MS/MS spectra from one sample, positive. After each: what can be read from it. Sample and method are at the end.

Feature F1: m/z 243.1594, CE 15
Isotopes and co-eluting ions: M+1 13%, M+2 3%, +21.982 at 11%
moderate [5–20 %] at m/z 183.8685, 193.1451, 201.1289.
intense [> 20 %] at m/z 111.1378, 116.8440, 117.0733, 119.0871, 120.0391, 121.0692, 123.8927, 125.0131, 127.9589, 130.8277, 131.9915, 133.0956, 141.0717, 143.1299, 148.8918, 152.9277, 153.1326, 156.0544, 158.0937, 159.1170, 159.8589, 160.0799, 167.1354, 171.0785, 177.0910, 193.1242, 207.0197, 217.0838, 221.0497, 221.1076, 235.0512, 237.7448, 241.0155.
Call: Best ion formula, uncertain: C13H23O4+. Possibly formed in the source. Much of the strong signal is not assigned to this ion. It comes off at 395 s.

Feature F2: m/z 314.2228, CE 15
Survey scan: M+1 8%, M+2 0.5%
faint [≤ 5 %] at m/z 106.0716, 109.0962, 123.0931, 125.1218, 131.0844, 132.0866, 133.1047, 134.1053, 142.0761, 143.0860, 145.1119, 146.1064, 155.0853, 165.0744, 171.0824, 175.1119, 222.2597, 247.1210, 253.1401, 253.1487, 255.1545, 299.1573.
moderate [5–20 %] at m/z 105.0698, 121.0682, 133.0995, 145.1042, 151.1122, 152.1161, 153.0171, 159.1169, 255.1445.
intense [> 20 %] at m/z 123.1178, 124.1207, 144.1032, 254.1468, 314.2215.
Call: Fragments with one fitting formula: 159.1169 C12H15+, 123.1178 C9H15+, 105.0698 C8H9+. No formula scored well. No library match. It comes off at 366 s.

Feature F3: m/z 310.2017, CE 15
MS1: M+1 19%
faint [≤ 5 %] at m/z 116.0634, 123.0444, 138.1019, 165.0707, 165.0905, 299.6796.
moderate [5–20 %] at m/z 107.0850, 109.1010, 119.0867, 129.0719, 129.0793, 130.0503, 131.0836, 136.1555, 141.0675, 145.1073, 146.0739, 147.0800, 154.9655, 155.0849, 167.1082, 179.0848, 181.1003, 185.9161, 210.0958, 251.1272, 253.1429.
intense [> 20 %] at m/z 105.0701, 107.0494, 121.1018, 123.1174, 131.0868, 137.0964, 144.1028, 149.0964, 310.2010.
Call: Tentatively the lipid CAR 10:3 (C17H27NO4, [M+H]+). Confidence 0.56. It comes off at 378 s.
Peak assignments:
105.0701 = C8H9+
107.0494 = C7H7O+
107.0850 = C8H11+
109.1010 = C8H13+
119.0867 = C9H11+
121.1018 = C9H13+
123.0444 = C7H7O2+
123.1174 = C9H15+
130.0503 = C5H8NO3+
131.0868 = C10H11+
137.0964 = C9H13O+
144.1028 = C7H14NO2+
147.0800 = C10H11O+
149.0964 = C10H13O+
155.0849 = C12H11+
165.0707 = C13H9+
165.0905 = C10H13O2+
167.1082 = C10H15O2+
179.0848 = C14H11+
181.1003 = C14H13+
251.1272 = C14H19O4+ loss of C3H9N
253.1429 = C14H21O4+ loss of C3H7N
310.2010 = precursor

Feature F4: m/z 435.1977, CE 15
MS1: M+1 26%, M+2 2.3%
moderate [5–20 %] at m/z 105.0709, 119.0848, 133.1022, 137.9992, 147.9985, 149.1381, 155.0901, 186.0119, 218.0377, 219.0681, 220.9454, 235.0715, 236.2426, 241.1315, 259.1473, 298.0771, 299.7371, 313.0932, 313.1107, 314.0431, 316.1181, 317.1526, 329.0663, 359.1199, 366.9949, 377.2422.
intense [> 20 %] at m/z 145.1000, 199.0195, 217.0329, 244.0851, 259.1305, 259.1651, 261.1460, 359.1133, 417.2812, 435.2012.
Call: Mass differences fit C6H8O6 to 259.1651. Fragments with one fitting formula: 133.1022 C10H13+, 105.0709 C8H9+. No formula scored well. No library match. It comes off at 363 s.

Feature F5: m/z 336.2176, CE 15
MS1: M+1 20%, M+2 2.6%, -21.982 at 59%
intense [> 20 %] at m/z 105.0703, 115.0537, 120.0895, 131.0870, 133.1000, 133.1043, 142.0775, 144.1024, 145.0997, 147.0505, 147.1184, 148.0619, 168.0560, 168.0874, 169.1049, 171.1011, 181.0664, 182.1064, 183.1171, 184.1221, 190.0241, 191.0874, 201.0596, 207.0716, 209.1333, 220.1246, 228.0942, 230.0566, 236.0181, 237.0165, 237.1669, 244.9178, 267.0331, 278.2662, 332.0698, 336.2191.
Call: Composition C19H30NO4+; not identified further. This scan alone may not settle the call. It comes off at 392 s.

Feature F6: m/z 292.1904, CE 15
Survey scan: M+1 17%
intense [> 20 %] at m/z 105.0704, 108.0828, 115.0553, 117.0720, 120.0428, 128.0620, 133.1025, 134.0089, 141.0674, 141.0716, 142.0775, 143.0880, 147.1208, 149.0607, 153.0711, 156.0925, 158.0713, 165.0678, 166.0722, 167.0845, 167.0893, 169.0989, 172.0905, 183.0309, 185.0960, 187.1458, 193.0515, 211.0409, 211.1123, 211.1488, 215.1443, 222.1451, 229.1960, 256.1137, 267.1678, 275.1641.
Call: Best ion formula, uncertain: C17H26NO3+. Much of the strong signal is not assigned to this ion. It comes off at 368 s.

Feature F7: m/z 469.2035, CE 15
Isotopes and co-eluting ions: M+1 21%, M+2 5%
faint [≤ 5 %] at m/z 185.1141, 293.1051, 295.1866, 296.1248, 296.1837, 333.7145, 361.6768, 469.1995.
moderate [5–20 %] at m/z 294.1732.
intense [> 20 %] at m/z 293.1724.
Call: Best ion formula, uncertain: C21H34NaO10+. Confidence 0.67. It comes off at 358 s.
Peak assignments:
293.1724 = C15H26NaO4+
469.1995 = precursor

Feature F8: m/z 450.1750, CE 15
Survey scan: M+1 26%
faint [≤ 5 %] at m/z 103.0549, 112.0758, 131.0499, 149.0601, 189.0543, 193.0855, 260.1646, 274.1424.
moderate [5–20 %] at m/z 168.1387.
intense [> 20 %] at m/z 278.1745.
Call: Composition C22H28NO9+; not identified further. This scan alone may not settle the call. Confidence 0.90. It comes off at 360 s.
Peak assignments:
168.1387 = C10H18NO+
274.1424 = C16H20NO3+
278.1745 = C16H24NO3+

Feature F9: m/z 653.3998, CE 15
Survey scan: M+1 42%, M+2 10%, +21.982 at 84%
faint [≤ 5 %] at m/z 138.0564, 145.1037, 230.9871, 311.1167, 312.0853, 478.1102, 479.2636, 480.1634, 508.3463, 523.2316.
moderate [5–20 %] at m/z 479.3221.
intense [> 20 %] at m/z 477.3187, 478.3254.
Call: Likely formula C34H56N2O10 ([M+H]+, ion C34H57N2O10+). Likely class: Steroids and steroid derivatives. This scan alone may not settle the call. Confidence 0.92. It comes off at 389 s.
Ranked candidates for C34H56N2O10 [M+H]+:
30% CC(=O)NC1C(OC2CC3CC(O)CCC3(C)C3CCC4(C)C(C(C)CCC(=O)NCC(=O)O)CCC4C23)OC(CO)C(O)C1O
18% CC(=O)NC1C(OC2CCC3(C)C(C2)CC(O)C2C3CCC3(C)C(C(C)CCC(=O)NCC(=O)O)CCC23)OC(CO)C(O)C1O
52% none of these
Peak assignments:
479.3221 = C24H47O9+

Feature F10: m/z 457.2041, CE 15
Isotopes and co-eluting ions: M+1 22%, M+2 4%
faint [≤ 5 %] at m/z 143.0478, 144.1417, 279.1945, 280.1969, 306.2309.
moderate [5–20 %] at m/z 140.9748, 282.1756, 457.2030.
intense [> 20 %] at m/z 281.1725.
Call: Likely metal adduct ion. Confidence 0.64. It comes off at 374 s.

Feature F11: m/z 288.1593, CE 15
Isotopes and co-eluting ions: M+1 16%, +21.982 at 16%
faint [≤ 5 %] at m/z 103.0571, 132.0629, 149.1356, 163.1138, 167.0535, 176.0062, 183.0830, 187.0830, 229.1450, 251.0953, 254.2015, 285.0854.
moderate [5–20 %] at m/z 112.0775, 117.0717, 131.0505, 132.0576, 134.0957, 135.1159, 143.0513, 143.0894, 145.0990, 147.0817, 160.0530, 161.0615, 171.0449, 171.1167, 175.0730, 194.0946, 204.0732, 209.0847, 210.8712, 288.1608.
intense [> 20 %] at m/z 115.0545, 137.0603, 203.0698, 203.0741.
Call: Tentatively Feruperin, COc1cc(C=CC=CC(=O)N2CCCCC2)ccc1O (C17H21NO3, [M+H]+). Confidence 0.69. It comes off at 372 s.
Ranked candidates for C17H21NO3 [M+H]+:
69% Feruperin, COc1cc(C=CC=CC(=O)N2CCCCC2)ccc1O
3% COc1ccc(C=CC=CC(=O)N2CCCCC2)cc1O (in silico)
28% none of these
Peak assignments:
115.0545 = C9H7+
131.0505 = C9H7O+
134.0957 = C9H12N+
135.1159 = C10H15+
137.0603 = C8H9O2+
147.0817 = C10H11O+
171.0449 = C11H7O2+
171.1167 = C13H15+
203.0698 = C12H11O3+ loss of C5H11N
288.1608 = precursor

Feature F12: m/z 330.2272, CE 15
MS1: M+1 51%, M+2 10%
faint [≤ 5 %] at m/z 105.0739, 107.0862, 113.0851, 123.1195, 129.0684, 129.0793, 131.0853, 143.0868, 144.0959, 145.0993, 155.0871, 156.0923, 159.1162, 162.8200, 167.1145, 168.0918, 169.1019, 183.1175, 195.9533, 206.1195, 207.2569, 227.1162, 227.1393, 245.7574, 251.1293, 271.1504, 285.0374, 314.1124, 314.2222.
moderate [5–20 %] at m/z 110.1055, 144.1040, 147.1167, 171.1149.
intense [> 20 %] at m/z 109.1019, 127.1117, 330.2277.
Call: Fragments with one fitting formula: 147.1167 C11H15+, 109.1019 C8H13+. No formula scored well. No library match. It comes off at 357 s.

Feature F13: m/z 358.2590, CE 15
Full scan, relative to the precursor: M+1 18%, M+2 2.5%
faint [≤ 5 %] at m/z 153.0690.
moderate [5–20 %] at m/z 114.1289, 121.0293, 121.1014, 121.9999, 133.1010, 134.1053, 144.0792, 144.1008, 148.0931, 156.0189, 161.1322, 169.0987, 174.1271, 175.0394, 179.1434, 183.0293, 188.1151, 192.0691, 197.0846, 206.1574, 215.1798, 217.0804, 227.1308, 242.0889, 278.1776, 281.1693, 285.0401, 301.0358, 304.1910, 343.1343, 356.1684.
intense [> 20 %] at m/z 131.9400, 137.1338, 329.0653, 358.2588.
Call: Fragments with one fitting formula: 137.1338 C10H17+, 121.1014 C9H13+, 114.1289 C7H16N+. No formula scored well. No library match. It comes off at 383 s.

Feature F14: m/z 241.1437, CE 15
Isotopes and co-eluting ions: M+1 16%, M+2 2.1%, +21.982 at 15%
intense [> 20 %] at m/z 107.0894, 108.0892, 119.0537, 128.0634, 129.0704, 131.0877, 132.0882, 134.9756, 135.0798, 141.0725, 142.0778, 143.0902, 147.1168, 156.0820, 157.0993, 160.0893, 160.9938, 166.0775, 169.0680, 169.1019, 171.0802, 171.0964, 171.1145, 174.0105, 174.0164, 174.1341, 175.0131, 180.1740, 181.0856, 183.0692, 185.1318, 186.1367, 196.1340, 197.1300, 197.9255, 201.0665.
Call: Best ion formula, uncertain: C13H21O4+. The call may need more than this one scan. Much of the strong signal is not assigned to this ion. It comes off at 376 s.

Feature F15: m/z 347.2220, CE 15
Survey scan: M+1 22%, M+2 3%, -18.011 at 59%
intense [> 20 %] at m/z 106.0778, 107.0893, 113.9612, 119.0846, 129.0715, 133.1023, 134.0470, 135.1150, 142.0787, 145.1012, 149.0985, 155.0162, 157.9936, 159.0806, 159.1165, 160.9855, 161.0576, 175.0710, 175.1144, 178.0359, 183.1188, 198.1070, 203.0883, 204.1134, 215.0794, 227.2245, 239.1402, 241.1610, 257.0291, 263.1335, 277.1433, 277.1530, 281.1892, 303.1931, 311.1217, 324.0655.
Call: Best ion formula, uncertain: C21H31O4+. Much of the strong signal is not assigned to this ion. It comes off at 381 s.

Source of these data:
Acquired on: Waters SYNAPT G2-S
